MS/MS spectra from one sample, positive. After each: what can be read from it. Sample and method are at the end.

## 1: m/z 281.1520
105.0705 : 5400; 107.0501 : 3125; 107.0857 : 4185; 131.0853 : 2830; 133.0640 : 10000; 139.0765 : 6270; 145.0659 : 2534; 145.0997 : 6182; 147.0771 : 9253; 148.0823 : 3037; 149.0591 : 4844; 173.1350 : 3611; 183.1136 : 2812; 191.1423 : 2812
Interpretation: Tentative composition C19H21O2+. This scan alone may not settle the call. Retention 5.5 min.

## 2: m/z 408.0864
190.0846 : 455 [C11H12NO2+]; 230.0396 : 561; 258.0322 : 3982 [C14H9ClNO2+]; 259.0346 : 551; 260.0308 : 1177 [C10H11ClNO5+]; 286.0275 : 10000 [C15H9ClNO3+]; 287.0297 : 2283; 288.0238 : 4341; 289.0272 : 546; 304.0388 : 3699 [C15H11ClNO4+]; 305.0393 : 671; 306.0377 : 1514 [C11H13ClNO7+]; 362.0397 : 626 [C17H13ClNO6+ (C2H6O lost)]; 406.2394 : 530
Interpretation: Tentative composition C19H19ClNO7+. This scan alone may not settle the call. Retention 4.9 min.
Ranked candidates for C19H18ClNO7 [M+H]+: CCOC(=O)c1c(COCC(=O)O)nc(C)c(C(=O)O)c1-c1ccccc1Cl, p=0.31; none of these, p=0.69

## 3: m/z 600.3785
132.1066 : 1451; 143.1192 : 5312 [C7H15N2O+]; 171.1144 : 6802 [C8H15N2O2+]; 203.1425 : 1335 [C14H19O+]; 228.1365 : 2610; 229.1235 : 1326; 229.1585 : 2242 [C16H21O+]; 242.1531 : 10000 [C16H20NO+]; 243.1507 : 1477 [C15H19N2O+]; 270.1837 : 2252; 299.1728 : 2578; 313.2259 : 2236; 341.2242 : 1975 [C14H33N2O7+]; 398.2383 : 1378
Interpretation: C27H50N7O8+; most likely C27H49N7O8 as [M+H]+. No structure assigned. This scan alone may not settle the call. Retention 4.1 min.

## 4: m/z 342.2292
105.0715 : 5107 [C8H9+]; 119.0858 : 3137 [C9H11+]; 121.0995 : 2605 [C9H13+]; 132.1012 : 3596 [C6H14NO2+]; 136.0760 : 2417 [C8H10NO+]; 144.0900 : 2188; 147.1165 : 10000 [C11H15+]; 165.1282 : 3899 [C11H17O+]; 175.1127 : 2461 [C12H15O+]; 180.0514 : 3640; 181.0554 : 2000; 193.1234 : 2332 [C12H17O2+]; 251.0903 : 2979; 326.0901 : 2489
Interpretation: Tentative composition C18H32NO5+. Retention 4.5 min.

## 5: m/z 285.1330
121.0662 : 807 [C8H9O+]; 125.0600 : 842 [C7H9O2+]; 147.0422 : 1449 [C9H7O2+]; 149.0962 : 922 [C10H13O+]; 151.0403 : 998 [C8H7O3+]; 153.0560 : 995 [C8H9O3+]; 165.0548 : 10000 [C9H9O3+]; 166.0584 : 1503; 167.0699 : 946 [C9H11O3+]; 170.0959 : 670; 189.0909 : 1611 [C12H13O2+ (C2H8O4 lost)]; 203.1078 : 674 [C13H15O2+ (CH6O4 lost)]; 207.1012 : 4282 [C12H15O3+ (C2H6O3 lost)]; 208.1048 : 837
Interpretation: [M+H]+ of C14H20O6; best candidate, uncertain: Cc1c(CCCC(C)O)oc(CCC(=O)O)c1C(=O)O. Retention 5.0 min.
Ranked candidates for C14H20O6 [M+H]+: Cc1c(CCCC(C)O)oc(CCC(=O)O)c1C(=O)O, p=0.55; none of these, p=0.45

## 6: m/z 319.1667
106.0634 : 1444 [C7H8N+]; 134.0588 : 3296 [C8H8NO+]; 136.0759 : 2062 [C8H10NO+]; 148.0761 : 7778 [C9H10NO+]; 149.0826 : 2251; 166.0868 : 7788 [C9H12NO2+]; 176.0699 : 2072 [C10H10NO2+]; 180.1012 : 1355 [C10H14NO2+]; 190.0880 : 2241 [C11H12NO2+]; 194.0818 : 10000 [C10H12NO3+]; 194.1194 : 2042 [C11H16NO2+]; 217.1537 : 1255; 256.1045 : 1345; 258.1110 : 2620 [C15H16NO3+ (C2H7NO lost)]
Interpretation: C17H23N2O4+; most likely C17H22N2O4 as [M+H]+. No structure assigned. This scan alone may not settle the call. Retention 4.9 min.

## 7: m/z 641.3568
150.0910 : 3352 [C9H12NO+]; 168.1011 : 3030 [C9H14NO2+]; 180.1013 : 2852 [C10H14NO2+]; 196.0957 : 3972 [C10H14NO3+]; 303.1684 : 5029; 321.1793 : 5439; 343.1602 : 3796 [C14H23N4O6+]; 344.1770 : 3508 [C22H22N3O+]; 345.1795 : 5337; 466.2351 : 3997; 467.2329 : 2898; 484.2458 : 10000; 485.2498 : 4927; 498.2611 : 7148
Interpretation: Tentative composition C34H49N4O8+. This ion alone may not settle the call. Retention 5.1 min.

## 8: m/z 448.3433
128.0722 : 2196 [C6H10NO2+]; 161.1333 : 1816 [C12H17+]; 180.1004 : 1990 [C10H14NO2+]; 199.1505 : 1338; 271.2057 : 1843 [C19H27O+]; 273.2211 : 2773 [C19H29O+]; 274.2255 : 1471; 303.1334 : 1257; 322.1346 : 1031; 428.3159 : 6382; 429.3175 : 3367; 430.3313 : 10000 [C27H44NO3+ (H2O lost)]; 431.3351 : 2988; 448.3444 : 3340 [precursor]
Interpretation: Tentative composition C27H46NO4+. Retention 5.2 min.

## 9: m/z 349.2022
143.0839 : 1625 [C11H11+]; 149.0967 : 2559 [C10H13O+]; 161.0933 : 1995; 211.1490 : 3203 [C16H19+]; 215.1705 : 2161; 224.1322 : 1791; 229.1956 : 2695 [C17H25+]; 239.1819 : 6270 [C18H23+]; 257.1898 : 10000 [C18H25O+ (C2H4O4 lost)]; 258.1959 : 3103; 273.1833 : 2013 [C18H25O2+ (C2H4O3 lost)]; 285.1844 : 5967 [C19H25O2+ (CH2O2 + H2O lost)]; 286.1878 : 2355; 303.1982 : 6899 [C19H27O3+ (CH2O2 lost)]
Interpretation: C20H29O5+; most likely C20H28O5 as [M+H]+. No structure assigned. Retention 5.5 min.
Ranked candidates for C20H28O5 [M+H]+: Gibberellin A53, C=C1CC23CC1(O)CCC2C1(C)CCCC(C)(C(=O)O)C1C3C(=O)O, p=0.14; C=C1CC23CC1CCC2C1(CO)CCCC(C)(C(=O)O)C1C3C(=O)O, p=0.13; Gibberellin A14, C=C1CC23CC1CCC2C1(C)CCC(O)C(C)(C(=O)O)C1C3C(=O)O, p=0.08; C=C1CC23CC1CCC2C1(C)CCCC(C)(C(=O)O)C1(O)C3C(=O)O, p=0.04; none of these, p=0.61

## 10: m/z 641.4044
159.1185 : 2373 [C12H15+]; 168.1010 : 3606; 180.1007 : 9961; 227.1434 : 3499 [C16H19O+]; 239.1789 : 3057 [C18H23+]; 257.1878 : 10000 [C18H25O+]; 258.1881 : 2734; 285.1822 : 6396 [C19H25O2+]; 303.1965 : 6489 [C19H27O3+]; 335.1943 : 2360; 343.1667 : 3618 [C24H23O2+]; 344.1695 : 4048; 395.1886 : 2252 [C24H27O5+]; 639.3233 : 2734
Interpretation: Tentative composition C38H57O8+. This scan alone may not settle the call. Retention 5.5 min.

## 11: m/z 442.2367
110.0745 : 2563; 120.0824 : 6836 [C8H10N+]; 136.0759 : 9668 [C8H10NO+]; 159.0893 : 2515; 162.0912 : 3228 [C10H12NO+]; 180.1026 : 2325 [C10H14NO2+]; 201.1219 : 2421 [C9H17N2O3+]; 212.1130 : 2357; 227.1272 : 2769 [C12H19O4+]; 249.1651 : 2991 [C19H21+]; 283.1440 : 2452 [C17H19N2O2+]; 299.1373 : 2532 [C17H19N2O3+]; 317.1529 : 10000; 318.1524 : 3765
Interpretation: Tentative composition C24H32N3O5+. This scan alone may not settle the call. Retention 4.5 min.

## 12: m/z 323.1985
108.0814 : 7998 [C7H10N+]; 120.0826 : 1196; 122.0978 : 1305 [C8H12N+]; 124.0756 : 1858 [C7H10NO+]; 138.0925 : 2321 [C8H12NO+]; 150.0909 : 1089 [C9H12NO+]; 156.1032 : 1313 [C8H14NO2+]; 162.0925 : 957 [C10H12NO+]; 166.0872 : 2281 [C9H12NO2+]; 167.0945 : 1019; 168.1028 : 4949 [C9H14NO2+]; 180.1030 : 10000 [C10H14NO2+]; 181.1034 : 1409; 245.1663 : 2627 [C15H21N2O+ (C2H6O3 lost)]
Interpretation: Tentative composition C17H27N2O4+. Retention 4.6 min.

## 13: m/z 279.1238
103.0543 : 1787 [C8H7+]; 104.0628 : 1274; 105.0715 : 5132 [C8H9+]; 131.0492 : 3042 [C9H7O+]; 132.0584 : 1752; 141.0684 : 555 [C11H9+]; 145.0644 : 834 [C10H9O+]; 149.0600 : 10000 [C9H9O2+]; 150.0634 : 1372; 200.0829 : 584; 243.1043 : 743; 261.1133 : 3657 [C15H17O4+ (H2O lost)]; 262.1144 : 1093; 279.1239 : 931 [precursor]
Interpretation: C15H19O5+; most likely C15H18O5 as [M+H]+. No structure assigned. Retention 5.4 min.
Ranked candidates for C15H18O5 [M+H]+: CC(CC(=O)CC(C)c1ccc(C(=O)O)cc1)C(=O)O (in silico), p=0.15; none of these, p=0.85

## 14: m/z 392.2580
107.0488 : 1281 [C7H7O+]; 120.0815 : 10000 [C8H10N+]; 121.0813 : 1718; 159.0929 : 1486 [C10H11N2+]; 166.0898 : 2053; 177.0539 : 1212 [C10H9O3+]; 180.1034 : 1349 [C10H14NO2+]; 190.0880 : 1349 [C11H12NO2+]; 193.0541 : 1315; 199.1816 : 3101 [C11H23N2O+]; 233.1652 : 1890 [C14H21N2O+]; 279.1715 : 2874; 280.1707 : 1047 [C19H22NO+]; 317.1027 : 1437
Interpretation: Tentative composition C21H34N3O4+. Retention 4.5 min.
Ranked candidates for C21H33N3O4 [M+H]+: Leu-Leu-Phe, CC(C)CC(N)C(=O)NC(CC(C)C)C(=O)NC(Cc1ccccc1)C(=O)O, p=0.14; Leu-Phe-Leu, CC(C)CC(N)C(=O)NC(Cc1ccccc1)C(=O)NC(CC(C)C)C(=O)O, p=0.09; Phe-Leu-Leu, CC(C)CC(NC(=O)C(CC(C)C)NC(=O)C(N)Cc1ccccc1)C(=O)O, p=0.05; Phe-Leu-Ile, CCC(C)C(NC(=O)C(CC(C)C)NC(=O)C(N)Cc1ccccc1)C(=O)O, p=0.04; none of these, p=0.68

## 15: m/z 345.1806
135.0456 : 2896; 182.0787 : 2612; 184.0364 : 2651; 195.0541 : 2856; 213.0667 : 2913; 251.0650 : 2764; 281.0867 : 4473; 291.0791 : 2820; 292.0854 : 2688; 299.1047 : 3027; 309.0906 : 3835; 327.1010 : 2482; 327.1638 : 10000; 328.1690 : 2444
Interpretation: Tentative composition C19H25N2O4+. This scan alone may not settle the call. Some main peaks are unassigned, so the spectrum may be mixed. Retention 4.7 min.

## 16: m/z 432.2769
168.1044 : 3948; 180.1002 : 8799 [C10H14NO2+]; 251.1819 : 2932 [C19H23+]; 269.1880 : 3384 [C19H25O+]; 279.1754 : 3835; 297.1914 : 3403; 368.2585 : 3608 [C24H34NO2+ (CH2O2 + H2O lost)]; 368.2721 : 3289; 370.2402 : 4116 [C23H32NO3+ (C2H6O2 lost)]; 386.2687 : 3721 [C24H36NO3+ (CH2O2 lost)]; 414.2635 : 10000 [C25H36NO4+ (H2O lost)]; 415.2617 : 5938; 430.3259 : 3308; 432.2748 : 6484 [precursor]
Interpretation: Tentative composition C25H38NO5+. This scan alone may not settle the call. Retention 5.2 min.

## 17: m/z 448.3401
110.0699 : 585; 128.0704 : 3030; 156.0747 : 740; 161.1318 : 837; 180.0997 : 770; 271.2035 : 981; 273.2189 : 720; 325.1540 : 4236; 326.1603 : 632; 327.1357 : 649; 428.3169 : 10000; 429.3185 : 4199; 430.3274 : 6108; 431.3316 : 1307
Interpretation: Tentative composition C27H46NO4+. This scan alone may not settle the call. Retention 5.6 min.

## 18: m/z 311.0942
107.0499 : 1440 [C7H7O+]; 171.0485 : 654; 211.0763 : 1360 [C14H11O2+]; 219.0824 : 1587 [C16H11O+ (C2H4O4 lost)]; 221.0963 : 740 [C16H13O+ (C2H2O4 lost)]; 231.0793 : 749 [C17H11O+ (CH4O4 lost)]; 237.0947 : 1349; 247.0778 : 10000 [C17H11O2+ (CH2O2 + H2O lost)]; 248.0822 : 2438; 249.0882 : 1207; 253.0897 : 1075; 265.0882 : 1278 [C17H13O3+ (CH2O2 lost)]; 275.0748 : 663; 277.0891 : 1230
Interpretation: C18H15O5+; most likely C18H14O5 as [M+H]+. No structure assigned. Retention 4.4 min.

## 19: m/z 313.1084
107.0506 : 1335 [C7H7O+]; 173.0596 : 1580 [C11H9O2+]; 207.0807 : 2396 [C15H11O+]; 210.0684 : 1713; 221.0973 : 5298 [C16H13O+ (C2H4O4 lost)]; 225.0917 : 5215 [C15H13O2+ (C3H4O3 lost)]; 226.0946 : 1085; 249.0918 : 6758 [C17H13O2+ (CH2O2 + H2O lost)]; 250.0961 : 1295; 253.0862 : 1091 [C16H13O3+ (C2H4O2 lost)]; 267.1030 : 10000 [C17H15O3+ (CH2O2 lost)]; 268.1062 : 1941; 277.0877 : 2452 [C18H13O3+ (2 H2O lost)]; 295.0978 : 3831 [C18H15O4+ (H2O lost)]
Interpretation: C18H17O5+; most likely C18H16O5 as [M+H]+. No structure assigned. Retention 4.7 min.

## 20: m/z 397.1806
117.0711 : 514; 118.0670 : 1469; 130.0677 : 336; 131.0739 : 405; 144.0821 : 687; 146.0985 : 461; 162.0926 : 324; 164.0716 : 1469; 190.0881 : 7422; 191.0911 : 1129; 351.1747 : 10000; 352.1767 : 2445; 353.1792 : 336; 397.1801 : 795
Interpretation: Tentative composition C22H25N2O5+. This scan alone may not settle the call. Retention 4.3 min.

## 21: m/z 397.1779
118.0649 : 406 [C8H8N+]; 120.0833 : 284; 126.0926 : 357; 130.0650 : 234; 138.0911 : 229; 150.0905 : 190; 164.0708 : 502 [C9H10NO2+]; 180.1025 : 10000 [C10H14NO2+]; 181.1054 : 1559; 190.0864 : 1554 [C11H12NO2+]; 272.1276 : 602 [C16H18NO3+]; 351.1725 : 1675 [C21H23N2O3+ (CH2O2 lost)]; 352.1714 : 408; 397.1790 : 215 [precursor]
Interpretation: [M+H]+ of C22H24N2O5; a weak lead is Benazeprilat, O=C(O)CN1C(=O)C(NC(CCc2ccccc2)C(=O)O)CCc2ccccc21 or something close to it. Retention 4.7 min.
Ranked candidates for C22H24N2O5 [M+H]+: Benazeprilat, O=C(O)CN1C(=O)C(NC(CCc2ccccc2)C(=O)O)CCc2ccccc21, p=0.53; CC1(NC(CCc2ccccc2)C(=O)O)Cc2ccccc2N(CC(=O)O)C1=O, p=0.07; none of these, p=0.40

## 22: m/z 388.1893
112.0879 : 2075 [C5H10N3+]; 120.0820 : 2529 [C8H10N+]; 129.0688 : 1334 [C10H9+]; 130.0487 : 1404 [C5H8NO3+]; 133.0643 : 2729 [C9H9O+]; 138.0915 : 1247 [C8H12NO+]; 166.0893 : 1621; 180.1034 : 10000 [C10H14NO2+]; 191.0722 : 3984; 218.1252 : 1212; 270.1835 : 1255; 350.0821 : 1509; 353.1505 : 1560 [C20H21N2O4+ (H2O + NH3 lost)]; 388.1917 : 4700
Interpretation: C20H26N3O5+; most likely C20H25N3O5 as [M+H]+. No structure assigned. This scan alone may not settle the call. Retention 4.6 min.

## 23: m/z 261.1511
105.0696 : 1400 [C8H9+]; 106.0788 : 1262; 107.0495 : 1580 [C7H7O+]; 119.0864 : 1071 [C9H11+]; 128.0660 : 2036; 133.0653 : 10000 [C9H9O+]; 134.0723 : 2152; 141.0662 : 1166; 147.0431 : 1209 [C9H7O2+]; 147.0783 : 5962; 148.0874 : 1464; 157.0675 : 1156; 174.0909 : 1749; 199.1081 : 1389
Interpretation: Tentative composition C16H21O3+. Retention 4.6 min.

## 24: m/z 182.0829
45.9102 : 905; 91.0601 : 1188; 93.0596 : 1072; 97.9708 : 943; 113.9577 : 892; 122.0597 : 1279 [C7H8NO+ (C2H4O2 lost)]; 136.0764 : 10000 [C8H10NO+ (CH2O2 lost)]; 137.0784 : 1356; 138.1155 : 1292; 139.1125 : 982; 153.0993 : 905; 164.0697 : 1511 [C9H10NO2+ (H2O lost)]; 165.0744 : 1202; 180.0693 : 917
Interpretation: C9H12NO3+; most likely C9H11NO3 as [M+H]+. No structure assigned. Retention 4.3 min.

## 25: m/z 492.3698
120.0806 : 268; 128.0714 : 1548 [C6H10NO2+]; 140.1071 : 300; 151.0417 : 238; 156.1020 : 308; 161.1320 : 206; 180.1014 : 1013 [C10H14NO2+]; 184.0725 : 242; 281.2245 : 271; 299.2362 : 453 [C21H31O+]; 347.1548 : 428; 474.3598 : 10000 [C29H48NO4+ (H2O lost)]; 475.3620 : 3279; 476.3696 : 776
Interpretation: C29H50NO5+; most likely C29H49NO5 as [M+H]+. No structure assigned. Retention 5.0 min.

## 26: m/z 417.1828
107.0497 : 10000 [C7H7O+]; 126.0925 : 1442 [C7H12NO+]; 130.0656 : 2433 [C9H8N+]; 146.0605 : 1539 [C9H8NO+]; 166.0867 : 1411 [C9H12NO2+]; 180.0997 : 2544 [C10H14NO2+]; 188.0703 : 7246 [C11H10NO2+]; 225.1081 : 1816; 234.0906 : 1764 [C16H12NO+]; 234.1506 : 2019; 272.1314 : 3086; 273.1269 : 1449 [C20H17O+]; 294.1244 : 2891; 295.1433 : 1592 [C18H19N2O2+]
Interpretation: C25H25N2O4+; most likely C25H24N2O4 as [M+H]+. No structure assigned. This scan alone may not settle the call. Retention 5.0 min.

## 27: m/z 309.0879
180.0810 : 778 [C13H10N+]; 205.0771 : 671 [C14H9N2+]; 206.0834 : 2773; 207.0905 : 958 [C14H11N2+]; 217.0743 : 611 [C15H9N2+ (C2H4O4 lost)]; 221.0706 : 391; 232.0624 : 452; 234.0801 : 459; 235.0878 : 1259 [C15H11N2O+ (C2H2O3 lost)]; 263.0815 : 10000 [C16H11N2O2+ (CH2O2 lost)]; 264.0853 : 2438; 281.0927 : 999 [C16H13N2O3+ (CO lost)]; 295.1086 : 547; 309.0864 : 428 [precursor]
Interpretation: Likely Flazin, O=C(O)c1cc2c([nH]c3ccccc32)c(-c2ccc(CO)o2)n1 (C17H12N2O4, [M+H]+). Retention 5.3 min.
Ranked candidates for C17H12N2O4 [M+H]+: Flazin, O=C(O)c1cc2c([nH]c3ccccc32)c(-c2ccc(CO)o2)n1, p=0.80; none of these, p=0.20

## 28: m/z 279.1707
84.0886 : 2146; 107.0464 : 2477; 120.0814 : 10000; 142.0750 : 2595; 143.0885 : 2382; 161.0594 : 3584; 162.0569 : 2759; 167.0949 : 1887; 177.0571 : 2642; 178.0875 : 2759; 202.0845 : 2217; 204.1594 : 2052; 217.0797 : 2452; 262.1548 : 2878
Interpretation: The ion is C15H23N2O3+. This scan alone may not settle the call. Some main peaks are unassigned, so the spectrum may be mixed. Retention 4.5 min.

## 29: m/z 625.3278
136.0757 : 2568 [C8H10NO+]; 180.1033 : 4375 [C10H14NO2+]; 182.0839 : 2468; 305.1866 : 5557; 343.1674 : 8496; 344.1757 : 10000 [C22H22N3O+]; 345.1808 : 3257; 468.2502 : 2410; 469.2622 : 1561; 470.2607 : 2200 [C26H36N3O5+]; 622.0367 : 7456; 623.0375 : 2612; 623.3160 : 1890; 625.3304 : 4424
Interpretation: Tentative composition C33H45N4O8+. The call may need more than this one scan. Retention 4.5 min.

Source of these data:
Source: Homo sapiens
Mass spectrometer: maXis
Study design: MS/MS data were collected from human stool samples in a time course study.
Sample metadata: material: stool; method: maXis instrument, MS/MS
Project: Human Stool Study from Human Stool
Keywords: Human, Time Course, Stool
